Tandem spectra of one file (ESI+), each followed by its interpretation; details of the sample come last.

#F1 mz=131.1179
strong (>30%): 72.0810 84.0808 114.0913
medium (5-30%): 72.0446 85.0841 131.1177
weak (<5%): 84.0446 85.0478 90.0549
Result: [M+H]+ of C6H14N2O; a weak lead is N-acetylputrescine, CC(=O)NCCCCN or something close to it. It comes off at 0.2 min.
Possible structures for C6H14N2O [M+H]+ (probability): N-acetylputrescine, CC(=O)NCCCCN (43%) | other (57%)
Fragment ions: 72.0446 C3H6NO+ | 72.0810 C4H10N+ | 84.0808 C5H10N+ | 114.0913 C6H12NO+ | 131.1177 C6H15N2O+ precursor

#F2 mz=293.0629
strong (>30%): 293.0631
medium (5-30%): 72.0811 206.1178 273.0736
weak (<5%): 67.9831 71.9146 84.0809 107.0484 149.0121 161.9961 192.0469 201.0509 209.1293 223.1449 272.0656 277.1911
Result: Fragments with one fitting formula: 84.0809 C5H10N+, 72.0811 C4H10N+. It comes off at 0.3 min.

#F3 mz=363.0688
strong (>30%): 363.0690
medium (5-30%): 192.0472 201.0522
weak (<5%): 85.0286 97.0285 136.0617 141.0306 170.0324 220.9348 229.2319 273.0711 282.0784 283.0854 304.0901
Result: Best ion formula, uncertain: C12H20KO10+. Another ion of the same compound would help confirm this. It comes off at 0.3 min.

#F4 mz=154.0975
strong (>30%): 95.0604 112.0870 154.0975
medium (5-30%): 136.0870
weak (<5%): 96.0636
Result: Likely N-Acetylhistamine, CC(=O)NCCc1c[nH]cn1 (C7H11N3O, [M+H]+). It comes off at 0.3 min.
Possible structures for C7H11N3O [M+H]+ (probability): N-Acetylhistamine, CC(=O)NCCc1c[nH]cn1 (88%) | other (12%)
Fragment ions: 95.0604 C5H7N2+ | 112.0870 C5H10N3+ | 136.0870 C7H10N3+ | 154.0975 C7H12N3O+ precursor

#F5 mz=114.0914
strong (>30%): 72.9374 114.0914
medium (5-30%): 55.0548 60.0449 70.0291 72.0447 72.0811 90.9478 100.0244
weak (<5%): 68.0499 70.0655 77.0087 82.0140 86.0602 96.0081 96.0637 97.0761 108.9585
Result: Ion formula C6H12NO+; adduct and structure open. It comes off at 0.3 min.
Fragment ions: 55.0548 C4H7+ | 60.0449 C2H6NO+ | 68.0499 C4H6N+ | 70.0291 C3H4NO+ | 70.0655 C4H8N+ | 72.0447 C3H6NO+ | 72.0811 C4H10N+ | 86.0602 C4H8NO+ | 114.0914 C6H12NO+ precursor

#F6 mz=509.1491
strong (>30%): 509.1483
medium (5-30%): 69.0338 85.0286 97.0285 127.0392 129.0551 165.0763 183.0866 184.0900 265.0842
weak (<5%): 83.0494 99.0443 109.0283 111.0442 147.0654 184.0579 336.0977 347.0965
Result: Best ion formula, uncertain: C18H30NaO15+. This scan alone may not settle the call. It comes off at 0.3 min.
Possible structures for C18H30O15 [M+Na]+ (probability): OCC1OC(CO)(OCC23OCC4OC(CO)(OCC(O2)C(O)C3O)C(O)C4O)C(O)C1O (10%) | OCC1OC(OC2C(CO)OC(OC3C4COC(O4)C(O)C3O)C(O)C2O)C(O)C(O)C1O (7%) | OCC1OC(CO)(OCC2OC(CO)(OCC3OC4(CO4)C(O)C3O)C(O)C2O)C(O)C1O (4%) | other (79%)
Fragment ions: 69.0338 C4H5O+ | 83.0494 C5H7O+ | 85.0286 C4H5O2+ | 97.0285 C5H5O2+ | 99.0443 C5H7O2+ | 109.0283 C6H5O2+ | 111.0442 C6H7O2+ | 127.0392 C6H7O3+ | 129.0551 C6H9O3+ | 147.0654 C6H11O4+ | 165.0763 C6H13O5+ | 183.0866 C6H15O6+ | 509.1483 C18H30NaO15+ precursor

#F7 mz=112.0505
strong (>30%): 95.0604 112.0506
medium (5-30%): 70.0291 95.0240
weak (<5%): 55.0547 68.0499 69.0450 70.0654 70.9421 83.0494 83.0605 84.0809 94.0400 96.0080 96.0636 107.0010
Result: Ion formula C4H6N3O+; adduct and structure open. It comes off at 0.3 min.

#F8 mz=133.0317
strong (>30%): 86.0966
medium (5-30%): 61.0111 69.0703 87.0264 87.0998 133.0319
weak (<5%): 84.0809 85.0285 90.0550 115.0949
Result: Losses from the precursor: CH2O2 to 87.0264. Fragments with one fitting formula: 69.0703 C5H9+. It comes off at 0.3 min.

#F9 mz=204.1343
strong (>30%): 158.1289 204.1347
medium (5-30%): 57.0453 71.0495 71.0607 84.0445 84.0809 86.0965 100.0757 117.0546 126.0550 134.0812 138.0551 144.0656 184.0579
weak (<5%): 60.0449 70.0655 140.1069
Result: C8H18N3O3+; most likely C8H17N3O3 as [M+H]+. No structure assigned. It comes off at 0.3 min.
Possible structures for C8H17N3O3 [M+H]+ (probability): CN=C(NC)NCCCC(O)C(=O)O (in silico) (15%) | other (85%)
Fragment ions: 57.0453 C2H5N2+ | 60.0449 C2H6NO+ | 70.0655 C4H8N+ | 71.0495 C4H7O+ | 71.0607 C3H7N2+ | 84.0445 C4H6NO+ | 84.0809 C5H10N+ | 86.0965 C5H12N+ | 100.0757 C5H10NO+ | 117.0546 C5H9O3+ | 126.0550 C6H8NO2+ | 134.0812 C5H12NO3+ | 144.0656 C6H10NO3+ | 158.1289 C7H16N3O+ | 204.1347 C8H18N3O3+ precursor

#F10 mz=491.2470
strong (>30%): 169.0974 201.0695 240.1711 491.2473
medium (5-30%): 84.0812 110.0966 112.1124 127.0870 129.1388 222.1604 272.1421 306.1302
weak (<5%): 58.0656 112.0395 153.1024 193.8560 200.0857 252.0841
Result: Fragments with one fitting formula: 169.0974 C8H13N2O2+, 153.1024 C8H13N2O+, 129.1388 C7H17N2+, 127.0870 C6H11N2O+, 112.1124 C7H14N+, 112.0395 C5H6NO2+, 110.0966 C7H12N+, 84.0812 C5H10N+. Possible markers: 84.0812 (lysine or pipecolate immonium). Tentative formulas, best first: C28H35N4O2S+ 0.15. It comes off at 0.4 min.

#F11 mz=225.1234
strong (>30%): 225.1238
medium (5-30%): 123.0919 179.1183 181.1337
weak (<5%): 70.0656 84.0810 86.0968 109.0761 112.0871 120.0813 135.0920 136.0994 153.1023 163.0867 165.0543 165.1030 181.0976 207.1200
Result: Ion formula C11H17N2O3+; adduct and structure open. This scan alone may not settle the call. It comes off at 0.4 min.
Fragment ions: 70.0656 C4H8N+ | 84.0810 C5H10N+ | 86.0968 C5H12N+ | 109.0761 C6H9N2+ | 120.0813 C8H10N+ | 123.0919 C7H11N2+ | 135.0920 C8H11N2+ | 153.1023 C8H13N2O+ | 163.0867 C9H11N2O+ | 165.0543 C9H9O3+ | 165.1030 C9H13N2O+ | 179.1183 C10H15N2O+ | 181.0976 C9H13N2O2+ | 181.1337 C10H17N2O+ | 225.1238 C11H17N2O3+ precursor

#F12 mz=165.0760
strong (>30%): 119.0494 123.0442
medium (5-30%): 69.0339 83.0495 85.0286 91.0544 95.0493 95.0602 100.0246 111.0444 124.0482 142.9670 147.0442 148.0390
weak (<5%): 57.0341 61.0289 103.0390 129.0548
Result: C6H13O5+; most likely C6H12O5 as [M+H]+. No structure assigned. Some main peaks are unassigned, so the spectrum may be mixed. It comes off at 0.4 min.

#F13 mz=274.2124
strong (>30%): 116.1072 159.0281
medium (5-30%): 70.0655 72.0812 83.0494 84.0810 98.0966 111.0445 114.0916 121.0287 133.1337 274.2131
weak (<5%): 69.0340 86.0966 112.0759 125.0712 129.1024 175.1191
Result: Best ion formula, uncertain: C13H28N3O3+. It comes off at 0.4 min.

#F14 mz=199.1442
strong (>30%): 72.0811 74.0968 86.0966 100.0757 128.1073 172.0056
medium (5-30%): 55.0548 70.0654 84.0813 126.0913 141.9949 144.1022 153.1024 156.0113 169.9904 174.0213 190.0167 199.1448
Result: Best ion formula, uncertain: C10H19N2O2+. It comes off at 0.5 min.
Fragment ions: 55.0548 C4H7+ | 70.0654 C4H8N+ | 72.0811 C4H10N+ | 74.0968 C4H12N+ | 84.0813 C5H10N+ | 86.0966 C5H12N+ | 100.0757 C5H10NO+ | 126.0913 C7H12NO+ | 128.1073 C7H14NO+ | 144.1022 C7H14NO2+ | 153.1024 C8H13N2O+ | 199.1448 C10H19N2O2+ precursor

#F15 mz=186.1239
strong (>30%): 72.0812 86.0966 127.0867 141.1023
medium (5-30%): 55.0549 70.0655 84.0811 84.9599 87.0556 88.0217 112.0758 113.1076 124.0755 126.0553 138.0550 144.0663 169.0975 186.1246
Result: Best ion formula, uncertain: C8H16N3O2+. It comes off at 0.5 min.
Fragment ions: 55.0549 C4H7+ | 70.0655 C4H8N+ | 72.0812 C4H10N+ | 84.0811 C5H10N+ | 86.0966 C5H12N+ | 87.0556 C3H7N2O+ | 112.0758 C6H10NO+ | 113.1076 C6H13N2+ | 124.0755 C7H10NO+ | 126.0553 C6H8NO2+ | 127.0867 C6H11N2O+ | 141.1023 C7H13N2O+ | 169.0975 C8H13N2O2+ | 186.1246 C8H16N3O2+ precursor

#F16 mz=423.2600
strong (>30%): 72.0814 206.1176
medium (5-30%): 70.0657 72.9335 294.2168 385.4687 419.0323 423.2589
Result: Best ion formula, uncertain: C21H35N4O5+. It comes off at 0.5 min.
Fragment ions: 70.0657 C4H8N+ | 72.0814 C4H10N+ | 206.1176 C12H16NO2+ | 294.2168 C16H28N3O2+ | 423.2589 C21H35N4O5+ precursor

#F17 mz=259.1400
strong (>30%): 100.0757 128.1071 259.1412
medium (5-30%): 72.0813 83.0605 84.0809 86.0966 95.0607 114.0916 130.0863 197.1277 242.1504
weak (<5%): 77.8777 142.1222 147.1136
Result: Tentative formulas, best first: C10H19N4O4+ 0.76. If right, neutral C10H18N4O4, [M+H]+. Assuming C10H19N4O4+: fragments: 147.1136 C6H15N2O2+, 142.1222 C8H16NO+, 130.0863 C6H12NO2+, 128.1071 C7H14NO+, 114.0916 C6H12NO+, 100.0757 C5H10NO+, 95.0607 C5H7N2+, 86.0966 C5H12N+, 84.0809 C5H10N+, 83.0605 C4H7N2+, 72.0813 C4H10N+. It comes off at 0.6 min.

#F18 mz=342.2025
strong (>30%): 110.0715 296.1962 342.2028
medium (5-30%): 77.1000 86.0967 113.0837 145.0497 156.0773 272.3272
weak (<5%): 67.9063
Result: C16H28N3O5+; most likely C16H27N3O5 as [M+H]+. No structure assigned. This scan alone may not settle the call. It comes off at 0.6 min.
Possible structures for C16H27N3O5 [M+H]+ (probability): O=C(CC(O)CCCCCCCO)NC(Cc1cnc[nH]1)C(=O)O (in silico) (13%) | other (87%)
Fragment ions: 86.0967 C5H12N+ | 110.0715 C5H8N3+ | 145.0497 C6H9O4+ | 156.0773 C6H10N3O2+ | 296.1962 C15H26N3O3+ | 342.2028 C16H28N3O5+ precursor

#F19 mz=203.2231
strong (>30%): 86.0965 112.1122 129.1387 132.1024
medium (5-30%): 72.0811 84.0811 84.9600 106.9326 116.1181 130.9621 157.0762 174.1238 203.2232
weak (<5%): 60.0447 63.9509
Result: Best ion formula, uncertain: C10H27N4+. The call may need more than this one scan. It comes off at 0.8 min.
Fragment ions: 72.0811 C4H10N+ | 84.0811 C5H10N+ | 86.0965 C5H12N+ | 116.1181 C5H14N3+ | 129.1387 C7H17N2+ | 203.2232 C10H27N4+ precursor

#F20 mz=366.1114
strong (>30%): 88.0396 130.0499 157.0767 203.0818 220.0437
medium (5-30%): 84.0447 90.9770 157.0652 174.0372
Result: Best ion formula, uncertain: C16H20N3O5S+. It comes off at 1.3 min.
Possible structures for C16H19N3O5S [M+H]+ (probability): CC(=O)NC(CSC(c1c[nH]c2ccccc12)C(N)C(=O)O)C(=O)O (in silico) (17%) | other (83%)
Fragment ions: 84.0447 C4H6NO+ | 88.0396 C3H6NO2+ | 130.0499 C5H8NO3+ | 157.0652 C11H9O+ | 157.0767 C10H9N2+ | 174.0372 C10H8NS+ | 203.0818 C11H11N2O2+ | 220.0437 C11H10NO2S+

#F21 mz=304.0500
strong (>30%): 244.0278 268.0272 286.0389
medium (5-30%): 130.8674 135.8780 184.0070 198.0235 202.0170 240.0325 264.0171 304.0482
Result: C11H14NO7S+; most likely C11H13NO7S as [M+H]+. No structure assigned. It comes off at 1.7 min.
Fragment ions: 184.0070 C7H6NO3S+ | 202.0170 C7H8NO4S+ | 240.0325 C10H10NO4S+ | 244.0278 C9H10NO5S+ | 264.0171 C8H10NO7S+ | 268.0272 C11H10NO5S+ | 286.0389 C11H12NO6S+ | 304.0482 C11H14NO7S+ precursor

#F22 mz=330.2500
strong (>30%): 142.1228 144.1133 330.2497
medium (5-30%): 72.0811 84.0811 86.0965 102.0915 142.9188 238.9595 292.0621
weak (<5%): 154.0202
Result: Best ion formula, uncertain: C15H32N5O3+. It comes off at 1.9 min.
Fragment ions: 72.0811 C4H10N+ | 84.0811 C5H10N+ | 86.0965 C5H12N+ | 102.0915 C5H12NO+ | 142.1228 C8H16NO+ | 144.1133 C6H14N3O+ | 330.2497 C15H32N5O3+ precursor

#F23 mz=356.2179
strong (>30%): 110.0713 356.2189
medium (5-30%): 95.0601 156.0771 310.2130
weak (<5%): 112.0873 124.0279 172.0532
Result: C17H30N3O5+; most likely C17H29N3O5 as [M+H]+. No structure assigned. Likely class: Carboxylic acids and derivatives. This scan alone may not settle the call. It comes off at 1.9 min.
Fragment ions: 95.0601 C5H7N2+ | 110.0713 C5H8N3+ | 112.0873 C5H10N3+ | 156.0771 C6H10N3O2+ | 310.2130 C16H28N3O3+ | 356.2189 C17H30N3O5+ precursor

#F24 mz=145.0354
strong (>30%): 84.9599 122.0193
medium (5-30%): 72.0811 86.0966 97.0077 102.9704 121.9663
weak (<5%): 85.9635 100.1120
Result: Unassigned. It comes off at 2.0 min.

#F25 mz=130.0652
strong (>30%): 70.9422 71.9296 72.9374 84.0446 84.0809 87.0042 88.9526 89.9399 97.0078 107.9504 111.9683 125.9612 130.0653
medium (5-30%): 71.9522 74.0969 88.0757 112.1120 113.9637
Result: Best ion formula, uncertain: C9H8N+. Possibly formed in the source. Some main peaks are unassigned, so the spectrum may be mixed. It comes off at 2.0 min.

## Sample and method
Species: Rattus norvegicus
Mass spectrometer: Q Exactive
Preparation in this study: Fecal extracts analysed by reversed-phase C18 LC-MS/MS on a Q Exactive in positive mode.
Treatment: prebiotic diet
Setting: normal light-dark cycle
Material: feces
Title: ONR Primary - Rat - fecal
Accession: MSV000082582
